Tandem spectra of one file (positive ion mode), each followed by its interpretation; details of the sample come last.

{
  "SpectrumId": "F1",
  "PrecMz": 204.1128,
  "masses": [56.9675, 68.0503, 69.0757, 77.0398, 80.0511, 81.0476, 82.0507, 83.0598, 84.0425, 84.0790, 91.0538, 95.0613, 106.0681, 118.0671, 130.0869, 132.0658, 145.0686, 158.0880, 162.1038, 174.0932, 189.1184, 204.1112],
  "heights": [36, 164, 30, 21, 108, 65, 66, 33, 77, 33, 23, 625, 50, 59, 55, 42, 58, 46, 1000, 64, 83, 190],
  "ion": ["", "C4H6N+", "", "", "", "", "", "", "", "", "", "C5H7N2+", "", "", "", "", "", "", "C9H12N3+ loss of C2H2O", "", "", "C11H14N3O+ precursor"]
}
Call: Likely formula C11H13N3O ([M+H]+, ion C11H14N3O+). This scan alone may not settle the call. RT = 4.2 min

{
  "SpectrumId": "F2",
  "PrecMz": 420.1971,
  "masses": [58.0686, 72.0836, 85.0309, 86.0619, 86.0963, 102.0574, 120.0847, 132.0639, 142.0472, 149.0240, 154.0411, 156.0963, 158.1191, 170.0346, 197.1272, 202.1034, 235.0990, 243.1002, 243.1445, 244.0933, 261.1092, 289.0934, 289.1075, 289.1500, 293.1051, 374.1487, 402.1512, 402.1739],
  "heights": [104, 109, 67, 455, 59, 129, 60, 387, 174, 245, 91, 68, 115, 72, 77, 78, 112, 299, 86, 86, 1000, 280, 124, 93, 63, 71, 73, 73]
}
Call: Low-mass fragments fit 158.1191 C8H16NO2+, 86.0963 C5H12N+. RT = 4.2 min

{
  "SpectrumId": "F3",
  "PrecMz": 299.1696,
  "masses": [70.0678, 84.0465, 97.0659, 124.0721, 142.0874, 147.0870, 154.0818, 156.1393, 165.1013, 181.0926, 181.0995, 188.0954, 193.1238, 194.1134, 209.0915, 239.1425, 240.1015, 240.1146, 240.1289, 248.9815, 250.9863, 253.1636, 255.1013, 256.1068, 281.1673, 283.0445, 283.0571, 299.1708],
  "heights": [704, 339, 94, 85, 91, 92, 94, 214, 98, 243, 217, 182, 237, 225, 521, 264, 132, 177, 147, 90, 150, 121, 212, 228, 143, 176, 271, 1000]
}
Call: Low-mass fragments fit 142.0874 C7H12NO2+, 97.0659 C6H9O+. RT = 4.2 min

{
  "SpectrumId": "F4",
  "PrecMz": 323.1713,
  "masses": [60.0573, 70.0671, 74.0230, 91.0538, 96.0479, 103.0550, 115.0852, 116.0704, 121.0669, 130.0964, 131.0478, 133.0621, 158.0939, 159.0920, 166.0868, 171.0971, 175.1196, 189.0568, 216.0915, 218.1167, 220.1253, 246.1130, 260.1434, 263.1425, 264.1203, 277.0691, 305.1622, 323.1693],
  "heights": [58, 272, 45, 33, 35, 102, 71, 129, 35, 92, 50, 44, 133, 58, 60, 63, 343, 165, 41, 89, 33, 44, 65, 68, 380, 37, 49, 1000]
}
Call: Neutral losses: H2O to 305.1622. Low-mass fragments fit 159.0920 C10H11N2+, 116.0704 C5H10NO2+, 103.0550 C8H7+, 91.0538 C7H7+, 74.0230 C2H4NO2+. RT = 4.2 min

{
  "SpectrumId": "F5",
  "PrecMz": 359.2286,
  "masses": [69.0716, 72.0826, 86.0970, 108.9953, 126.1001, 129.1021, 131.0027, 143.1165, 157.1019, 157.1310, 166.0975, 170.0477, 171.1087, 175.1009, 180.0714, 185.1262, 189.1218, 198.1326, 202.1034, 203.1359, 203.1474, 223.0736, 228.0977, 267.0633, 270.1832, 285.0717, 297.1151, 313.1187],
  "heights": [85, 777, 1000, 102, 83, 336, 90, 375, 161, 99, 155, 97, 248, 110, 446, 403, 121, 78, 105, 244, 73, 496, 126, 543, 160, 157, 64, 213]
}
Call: Tentative composition C16H31N4O5+. This scan alone may not settle the call. RT = 4.2 min

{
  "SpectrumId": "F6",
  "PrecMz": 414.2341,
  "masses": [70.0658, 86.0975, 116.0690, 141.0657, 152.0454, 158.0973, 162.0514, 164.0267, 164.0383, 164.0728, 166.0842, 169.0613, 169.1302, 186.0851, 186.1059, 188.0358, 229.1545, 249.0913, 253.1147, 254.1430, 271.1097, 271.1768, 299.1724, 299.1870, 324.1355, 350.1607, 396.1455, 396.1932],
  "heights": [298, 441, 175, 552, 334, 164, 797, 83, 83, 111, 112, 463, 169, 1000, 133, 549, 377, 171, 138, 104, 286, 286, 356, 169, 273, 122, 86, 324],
  "ion": ["C4H8N+", "C5H12N+", "", "C6H9N2O2+", "C6H6N3O2+", "C11H12N+", "C4H8N3O4+", "", "", "", "", "C7H9N2O3+", "", "", "", "C10H6NO3+", "C11H21N2O3+", "", "C7H17N4O6+", "C16H18N2O+•", "C15H15N2O3+", "C12H23N4O3+", "C13H23N4O4+", "", "", "C16H22N4O5+•", "", ""]
}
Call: Tentative composition C18H32N5O6+. RT = 4.2 min

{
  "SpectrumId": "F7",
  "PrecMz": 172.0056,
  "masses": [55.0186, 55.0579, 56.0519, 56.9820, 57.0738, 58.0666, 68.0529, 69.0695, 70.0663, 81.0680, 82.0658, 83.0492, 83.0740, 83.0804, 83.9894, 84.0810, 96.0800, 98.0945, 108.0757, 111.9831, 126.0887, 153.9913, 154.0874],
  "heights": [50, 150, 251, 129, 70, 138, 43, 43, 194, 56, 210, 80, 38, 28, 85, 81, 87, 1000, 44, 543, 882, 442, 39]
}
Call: Tentative composition C6H6NO3S+. The call may need more than this one scan. Some main peaks are unassigned, so the spectrum may be mixed. RT = 4.2 min

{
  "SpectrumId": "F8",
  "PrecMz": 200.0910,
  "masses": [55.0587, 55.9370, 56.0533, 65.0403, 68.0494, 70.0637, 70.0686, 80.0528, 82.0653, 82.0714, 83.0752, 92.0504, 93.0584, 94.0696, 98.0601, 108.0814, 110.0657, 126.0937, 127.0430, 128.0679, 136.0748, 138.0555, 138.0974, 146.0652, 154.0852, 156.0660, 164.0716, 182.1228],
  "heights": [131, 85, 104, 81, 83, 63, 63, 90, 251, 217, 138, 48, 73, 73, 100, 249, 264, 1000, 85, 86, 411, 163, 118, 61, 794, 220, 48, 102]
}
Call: Likely formula C9H13NO4 ([M+H]+, ion C9H14NO4+). RT = 4.2 min

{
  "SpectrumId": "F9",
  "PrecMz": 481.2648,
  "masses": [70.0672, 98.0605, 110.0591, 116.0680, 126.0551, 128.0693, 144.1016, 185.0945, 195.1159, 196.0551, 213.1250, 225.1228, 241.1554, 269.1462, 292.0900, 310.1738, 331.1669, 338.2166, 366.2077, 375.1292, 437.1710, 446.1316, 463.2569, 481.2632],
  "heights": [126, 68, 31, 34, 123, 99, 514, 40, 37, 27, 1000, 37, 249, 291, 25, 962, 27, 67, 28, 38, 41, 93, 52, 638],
  "ion": ["", "C5H8NO+", "", "", "C6H8NO2+", "", "C7H14NO2+", "", "", "", "C10H17N2O3+", "", "C12H21N2O3+", "C8H21N4O6+", "", "", "", "", "", "", "", "", "C23H35N4O6+ loss of H2O", "C23H37N4O7+ precursor"]
}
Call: Likely formula C23H36N4O7 ([M+H]+, ion C23H37N4O7+). RT = 4.2 min

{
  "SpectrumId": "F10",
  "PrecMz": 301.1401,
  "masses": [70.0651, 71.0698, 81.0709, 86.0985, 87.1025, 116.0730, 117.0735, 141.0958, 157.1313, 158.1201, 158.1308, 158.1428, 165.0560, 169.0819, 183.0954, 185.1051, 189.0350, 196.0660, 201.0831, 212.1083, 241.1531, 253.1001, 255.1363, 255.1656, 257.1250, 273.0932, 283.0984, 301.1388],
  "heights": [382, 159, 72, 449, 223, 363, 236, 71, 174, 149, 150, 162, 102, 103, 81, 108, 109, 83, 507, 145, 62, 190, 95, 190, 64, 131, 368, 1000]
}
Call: Neutral losses: CH2O2 to 255.1363. Low-mass fragments fit 81.0709 C6H9+, 70.0651 C4H8N+. RT = 4.2 min

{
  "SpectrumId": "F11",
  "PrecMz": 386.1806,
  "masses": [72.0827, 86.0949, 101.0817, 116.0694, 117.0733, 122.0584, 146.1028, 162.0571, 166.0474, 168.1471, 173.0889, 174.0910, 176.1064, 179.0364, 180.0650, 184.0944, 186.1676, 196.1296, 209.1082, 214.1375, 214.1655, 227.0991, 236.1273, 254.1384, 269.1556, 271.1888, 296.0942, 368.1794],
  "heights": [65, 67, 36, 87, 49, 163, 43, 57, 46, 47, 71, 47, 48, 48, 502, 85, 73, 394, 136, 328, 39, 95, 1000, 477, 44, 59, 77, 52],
  "ion": ["", "", "", "", "", "", "", "", "", "", "", "C11H12NO+", "C11H14NO+", "", "C9H10NO3+", "", "", "", "", "", "", "", "C13H18NO3+", "C13H20NO4+", "", "", "", ""]
}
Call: Tentative composition C18H28NO8+. RT = 4.2 min

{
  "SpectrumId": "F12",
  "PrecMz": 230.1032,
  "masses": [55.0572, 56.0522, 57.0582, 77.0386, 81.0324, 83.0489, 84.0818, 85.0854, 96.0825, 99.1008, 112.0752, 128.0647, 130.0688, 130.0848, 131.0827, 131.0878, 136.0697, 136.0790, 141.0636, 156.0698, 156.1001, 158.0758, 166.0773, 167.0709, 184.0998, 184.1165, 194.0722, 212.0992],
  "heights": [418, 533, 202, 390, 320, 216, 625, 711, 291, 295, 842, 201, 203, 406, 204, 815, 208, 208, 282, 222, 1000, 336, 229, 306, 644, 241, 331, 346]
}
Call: Ion formula C10H16NO5+; adduct and structure open. This scan alone may not settle the call. RT = 4.2 min

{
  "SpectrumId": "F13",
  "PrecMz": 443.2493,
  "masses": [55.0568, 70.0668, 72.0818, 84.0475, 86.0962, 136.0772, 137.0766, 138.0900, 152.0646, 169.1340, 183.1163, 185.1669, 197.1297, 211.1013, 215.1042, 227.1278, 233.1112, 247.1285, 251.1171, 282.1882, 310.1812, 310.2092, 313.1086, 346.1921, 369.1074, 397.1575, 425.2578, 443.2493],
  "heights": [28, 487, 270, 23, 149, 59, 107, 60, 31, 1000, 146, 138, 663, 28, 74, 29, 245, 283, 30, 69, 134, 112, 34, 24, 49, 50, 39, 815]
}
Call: Low-mass fragments fit 86.0962 C5H12N+, 72.0818 C4H10N+. RT = 4.2 min

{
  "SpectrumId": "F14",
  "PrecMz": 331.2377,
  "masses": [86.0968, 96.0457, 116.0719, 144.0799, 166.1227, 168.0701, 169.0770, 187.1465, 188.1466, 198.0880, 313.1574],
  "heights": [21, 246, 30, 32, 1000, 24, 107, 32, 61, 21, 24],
  "ion": ["", "C5H6NO+", "", "", "C10H16NO+", "", "C11H9N2+", "", "", "", ""]
}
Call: Tentative composition C20H31N2O2+. RT = 4.2 min

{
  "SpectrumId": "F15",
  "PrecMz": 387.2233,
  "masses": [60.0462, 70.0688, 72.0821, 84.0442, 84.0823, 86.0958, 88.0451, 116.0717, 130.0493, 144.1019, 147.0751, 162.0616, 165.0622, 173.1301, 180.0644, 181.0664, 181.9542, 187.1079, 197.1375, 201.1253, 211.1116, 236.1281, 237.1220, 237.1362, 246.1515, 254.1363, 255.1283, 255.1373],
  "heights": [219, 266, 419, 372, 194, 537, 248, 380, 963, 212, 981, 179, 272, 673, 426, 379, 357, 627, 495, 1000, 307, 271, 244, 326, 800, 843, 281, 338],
  "ion": ["", "", "C4H10N+", "C4H6NO+", "", "C5H12N+", "", "C5H10NO2+", "C5H8NO3+", "C7H14NO2+", "", "", "", "C8H17N2O2+", "", "C13H9O+", "", "C8H15N2O3+", "", "C9H17N2O3+", "C15H15O+", "C13H18NO3+", "", "C11H17N4O2+", "", "C8H20N3O6+", "", ""]
}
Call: Tentative composition C17H31N4O6+. RT = 4.2 min.
Structure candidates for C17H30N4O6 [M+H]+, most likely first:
- CC(C)C(NC(=O)C(N)C(C)O)C(=O)N1CCCC1C(=O)N(C)CC(=O)O 0.08
- CCC(C)C(NC(=O)C(N)CO)C(=O)NC(C)C(=O)N1CCCC1C(=O)O (in silico) 0.03
- other 0.89

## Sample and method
Source given for the study: vinegar
MS platform: Agilent 5977B,  TripleTOF5600
Material: commercial vinegar
Study: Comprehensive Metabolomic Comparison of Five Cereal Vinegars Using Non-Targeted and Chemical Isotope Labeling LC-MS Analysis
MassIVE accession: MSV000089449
